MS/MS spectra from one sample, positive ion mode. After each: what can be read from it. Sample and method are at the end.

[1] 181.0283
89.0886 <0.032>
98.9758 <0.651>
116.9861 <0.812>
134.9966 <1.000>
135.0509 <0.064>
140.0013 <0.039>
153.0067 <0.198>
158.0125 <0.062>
Reads as calcium adduct ion (CaC6H9N2O2+). Eluted at 80 s.

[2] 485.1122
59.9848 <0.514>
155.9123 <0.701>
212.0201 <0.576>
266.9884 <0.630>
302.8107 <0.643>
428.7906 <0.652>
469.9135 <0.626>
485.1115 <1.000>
Tentative composition C23H21F3N2NaO3S+. Another ion of the same compound would help confirm this. Eluted at 80 s.

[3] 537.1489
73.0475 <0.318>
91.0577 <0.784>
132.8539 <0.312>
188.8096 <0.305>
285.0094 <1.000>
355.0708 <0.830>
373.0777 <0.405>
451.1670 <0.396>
Reads as siloxane background ion. Eluted at 78 s.

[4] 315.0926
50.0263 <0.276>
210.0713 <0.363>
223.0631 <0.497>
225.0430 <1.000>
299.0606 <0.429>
Reads as siloxane background ion. A better scan would help confirm this. Eluted at 81 s.

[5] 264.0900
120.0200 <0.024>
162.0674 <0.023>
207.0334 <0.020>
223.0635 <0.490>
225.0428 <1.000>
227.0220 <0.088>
Reads as siloxane background ion. Eluted at 81 s.

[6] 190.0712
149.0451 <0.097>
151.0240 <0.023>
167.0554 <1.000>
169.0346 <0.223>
Reads as siloxane background ion. Eluted at 81 s.

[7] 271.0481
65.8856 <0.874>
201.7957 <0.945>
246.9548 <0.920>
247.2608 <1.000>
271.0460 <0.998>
Reads as inorganic or metal-containing ion. Eluted at 83 s.

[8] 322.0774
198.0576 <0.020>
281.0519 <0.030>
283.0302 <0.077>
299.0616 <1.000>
Reads as siloxane background ion. Eluted at 82 s.

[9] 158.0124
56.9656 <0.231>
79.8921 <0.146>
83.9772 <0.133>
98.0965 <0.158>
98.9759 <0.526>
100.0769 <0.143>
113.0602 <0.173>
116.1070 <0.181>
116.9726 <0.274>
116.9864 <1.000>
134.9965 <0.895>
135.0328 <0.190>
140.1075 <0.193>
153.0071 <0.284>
Reads as inorganic or metal-containing ion. The spectrum may be mixed. Eluted at 79 s.

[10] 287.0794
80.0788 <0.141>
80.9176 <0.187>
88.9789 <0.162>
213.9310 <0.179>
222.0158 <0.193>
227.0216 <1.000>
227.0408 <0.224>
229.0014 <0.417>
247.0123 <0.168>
Tentative formulas, best first: C12H16ClN2O4+ (45% of fragment height); C11H16N2O5P+ (45% of fragment height). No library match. Eluted at 82 s.

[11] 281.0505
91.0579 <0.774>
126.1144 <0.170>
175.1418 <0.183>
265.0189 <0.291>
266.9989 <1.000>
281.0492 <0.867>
Reads as siloxane background ion. Eluted at 81 s.

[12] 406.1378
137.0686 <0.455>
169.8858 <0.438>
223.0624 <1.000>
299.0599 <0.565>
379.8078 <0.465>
Reads as siloxane background ion. A better scan would help confirm this. Eluted at 82 s.

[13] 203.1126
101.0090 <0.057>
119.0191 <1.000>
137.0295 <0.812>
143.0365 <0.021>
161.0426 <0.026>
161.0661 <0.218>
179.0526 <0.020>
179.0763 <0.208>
Reads as magnesium adduct ion (MgC8H19O4+). Eluted at 82 s.

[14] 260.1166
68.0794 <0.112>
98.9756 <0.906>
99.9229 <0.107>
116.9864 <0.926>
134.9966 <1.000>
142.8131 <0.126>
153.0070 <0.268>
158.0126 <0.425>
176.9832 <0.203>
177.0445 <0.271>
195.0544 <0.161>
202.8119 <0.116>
Reads as calcium adduct ion (CaC10H22NO4+). Eluted at 76 s.

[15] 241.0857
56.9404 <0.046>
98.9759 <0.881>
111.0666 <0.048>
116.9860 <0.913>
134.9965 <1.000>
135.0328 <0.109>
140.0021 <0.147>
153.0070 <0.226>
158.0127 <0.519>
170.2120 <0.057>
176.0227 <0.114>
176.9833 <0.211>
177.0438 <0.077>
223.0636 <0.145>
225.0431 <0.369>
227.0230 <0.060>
Reads as calcium adduct ion (CaC9H17N2O3+). Eluted at 77 s.

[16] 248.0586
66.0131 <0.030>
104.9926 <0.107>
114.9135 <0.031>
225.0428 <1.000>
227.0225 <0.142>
Reads as siloxane background ion. Eluted at 77 s.

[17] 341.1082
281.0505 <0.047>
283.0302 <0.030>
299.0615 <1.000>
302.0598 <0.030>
Reads as siloxane background ion. Eluted at 77 s.

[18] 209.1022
135.0805 <0.053>
149.0448 <0.093> <C5H9O5+>
167.0554 <1.000> <C5H11O6+>
169.0346 <0.045>
209.1019 <0.092> <C8H17O6+ (precursor)>
Tentative composition C8H17O6+. Eluted at 82 s.
Structure candidates for C8H16O6 [M+H]+, most likely first: propan-2-yl (2S,3R,4R)-2,3,4,5-tetrahydroxypentanoate, CC(C)OC(=O)C(O)C(O)C(O)CO, p=19%; something else, p=81%

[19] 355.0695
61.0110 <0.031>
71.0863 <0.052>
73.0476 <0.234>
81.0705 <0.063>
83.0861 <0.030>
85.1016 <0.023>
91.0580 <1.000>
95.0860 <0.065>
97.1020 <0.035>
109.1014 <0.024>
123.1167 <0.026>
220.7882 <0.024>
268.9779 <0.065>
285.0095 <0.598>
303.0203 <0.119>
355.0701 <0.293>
Reads as siloxane background ion. Eluted at 78 s.

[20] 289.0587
50.0314 <0.463>
64.9781 <0.539> <CH2ClO+>
104.9927 <1.000>
247.0121 <0.556> <C8H8ClN2O5+>
Tentative composition C11H14ClN2O5+. A better scan would help confirm this. Eluted at 81 s.

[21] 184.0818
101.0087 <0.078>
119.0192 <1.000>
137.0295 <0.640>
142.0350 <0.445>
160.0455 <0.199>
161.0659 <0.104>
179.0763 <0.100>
Reads as magnesium adduct ion (MgC7H14NO3+). Eluted at 79 s.

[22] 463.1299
73.0476 <0.139>
91.0582 <0.721> <C4H11S+>
167.0554 <0.182>
223.0637 <0.799>
225.0430 <0.466>
277.2080 <0.154>
299.0632 <1.000>
344.7060 <0.161>
359.0291 <0.257> <C17H9F2N2O3S+>
Tentative composition C23H22F3N2O3S+. Class: Organooxygen compounds. Eluted at 77 s.

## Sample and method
Source: Homo sapiens
Acquired on: Thermo Scientific Q Exactive Orbitrap
Treatment: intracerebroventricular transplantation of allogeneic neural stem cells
Method: lipidomics positive mode
Clinical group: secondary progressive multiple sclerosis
Material: cerebrospinal fluid
Time: run-in start (before transplantation)
Sample: time group: START
Data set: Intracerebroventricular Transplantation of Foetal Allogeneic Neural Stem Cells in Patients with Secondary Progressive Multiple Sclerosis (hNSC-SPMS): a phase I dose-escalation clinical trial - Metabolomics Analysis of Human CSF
